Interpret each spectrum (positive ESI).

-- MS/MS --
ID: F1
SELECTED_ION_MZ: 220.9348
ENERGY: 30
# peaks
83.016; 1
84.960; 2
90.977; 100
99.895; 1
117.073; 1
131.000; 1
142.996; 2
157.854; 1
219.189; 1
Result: Likely inorganic or metal-containing ion. Elutes at 13.0 min.

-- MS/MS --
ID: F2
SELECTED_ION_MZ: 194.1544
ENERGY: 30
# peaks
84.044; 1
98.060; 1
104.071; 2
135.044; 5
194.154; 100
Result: Best ion formula, uncertain: C12H20NO+. The call may need more than this one scan. Elutes at 13.0 min.

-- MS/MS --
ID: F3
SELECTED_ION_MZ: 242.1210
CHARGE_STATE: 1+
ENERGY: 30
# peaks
106.066; 13 [C7H8N+]
196.079; 3 [C10H14NOS+ loss of C2H6O]
214.090; 2 [C10H16NO2S+ loss of C2H4]
240.087; 1
242.121; 100 [C12H20NO2S+ (precursor)]
Result: Best ion formula, uncertain: C12H20NO2S+. The call may need more than this one scan. Elutes at 13.0 min.

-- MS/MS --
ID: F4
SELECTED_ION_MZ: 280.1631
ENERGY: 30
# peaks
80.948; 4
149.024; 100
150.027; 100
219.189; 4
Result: [M+H]+ of C16H22O4; a weak lead is Dibutyl phthalate, CCCCOC(=O)c1ccccc1C(=O)OCCCC or something close to it. Likely class: Benzene and substituted derivatives. The selected precursor is its M+1 isotope peak. Elutes at 13.0 min.

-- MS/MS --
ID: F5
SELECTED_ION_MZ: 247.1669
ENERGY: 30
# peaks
85.114; 1
90.976; 1
124.087; 100 [C6H10N3+]
148.087; 1
165.114; 1
247.167; 4 [C12H19N6+ (precursor)]
Result: Best ion formula, uncertain: C12H19N6+. Elutes at 13.0 min.

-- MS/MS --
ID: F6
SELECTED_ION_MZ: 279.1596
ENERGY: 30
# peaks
80.948; 15
90.977; 2
149.024; 100 [C8H5O3+]
205.086; 2
Result: [M+H]+ of C16H22O4; a weak lead is Dibutyl phthalate, CCCCOC(=O)c1ccccc1C(=O)OCCCC or something close to it. Likely class: Benzene and substituted derivatives. Elutes at 13.0 min.
Chance of each structure for C16H22O4 [M+H]+: Dibutyl phthalate, CCCCOC(=O)c1ccccc1C(=O)OCCCC 0.58 | Diisobutyl phthalate, CC(C)COC(=O)c1ccccc1C(=O)OCC(C)C 0.07 | something else 0.35

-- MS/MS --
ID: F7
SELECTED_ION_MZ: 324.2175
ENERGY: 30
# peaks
149.024; 100 [C8H5O3+]
169.997; 6
257.757; 7
304.212; 7
Result: C18H30NO4+; most likely C18H26O4 as [M+NH4]+. No structure assigned. Likely class: Benzene and substituted derivatives. A better scan would help confirm this. Elutes at 13.0 min.
Chance of each structure for C18H26O4 [M+NH4]+: 1-O-butyl 2-O-hexyl benzene-1,2-dicarboxylate, CCCCCCOC(=O)c1ccccc1C(=O)OCCCC 0.10 | something else 0.90

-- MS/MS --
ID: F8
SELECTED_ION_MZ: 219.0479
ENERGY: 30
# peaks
77.039; 12 [C6H5+ phenyl]
82.945; 25
90.977; 3
95.049; 61 [C6H7O+]
105.045; 32
141.001; 100 [C6H5O2S+ (piece *S(=O)(=O)c1ccccc1)]
148.994; 2
172.943; 5
190.954; 9
195.960; 3
201.162; 3
219.048; 92 [C12H11O2S+ (precursor)]
Result: Likely Diphenylsulfone, O=S(=O)(c1ccccc1)c1ccccc1 (C12H10O2S, [M+H]+). Likely class: Benzene and substituted derivatives. A better scan would help confirm this. Elutes at 13.0 min.
Chance of each structure for C12H10O2S [M+H]+: Diphenylsulfone, O=S(=O)(c1ccccc1)c1ccccc1 0.85 | something else 0.15

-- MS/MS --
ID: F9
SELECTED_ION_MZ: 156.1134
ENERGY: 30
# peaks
70.065; 1
84.081; 14 [C5H10N+ loss of C2H4N2O]
111.092; 100 [C6H11N2+ loss of CH3NO]
112.076; 6 [C6H10NO+ loss of CH4N2]
156.114; 16 [C7H14N3O+ (precursor)]
Result: C7H14N3O+; most likely C7H13N3O as [M+H]+. No structure assigned. Likely class: Carboxylic acids and derivatives. Elutes at 13.0 min.

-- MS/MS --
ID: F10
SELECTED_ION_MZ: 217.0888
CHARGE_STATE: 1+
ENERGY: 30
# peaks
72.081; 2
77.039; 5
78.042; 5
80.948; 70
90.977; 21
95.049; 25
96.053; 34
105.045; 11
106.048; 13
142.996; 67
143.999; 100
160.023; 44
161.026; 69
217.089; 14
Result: Neutral losses: C4H8 to 161.026. Low-mass fragments fit 95.049 C6H7O+. No confident formula. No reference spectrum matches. Elutes at 13.0 min.

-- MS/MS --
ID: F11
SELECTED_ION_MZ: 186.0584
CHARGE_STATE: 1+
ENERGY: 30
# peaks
84.960; 1
93.058; 1 [C6H7N+•]
106.065; 6 [C7H8N+ loss of CH4O2S]
168.048; 2 [C8H10NOS+ loss of H2O]
186.058; 100 [C8H12NO2S+ (precursor)]
Result: Best ion formula, uncertain: C8H12NO2S+. The call may need more than this one scan. Elutes at 13.0 min.

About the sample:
Sample origin: Arabidopsis thaliana
Acquired on: Thermo Q Exactive HF hybrid Orbitrap
Run details: material: plant tissue; method: lipidomics, CSH C18, positive mode
Study: Arabidopsis Nit1 knockout metabolomics
Repository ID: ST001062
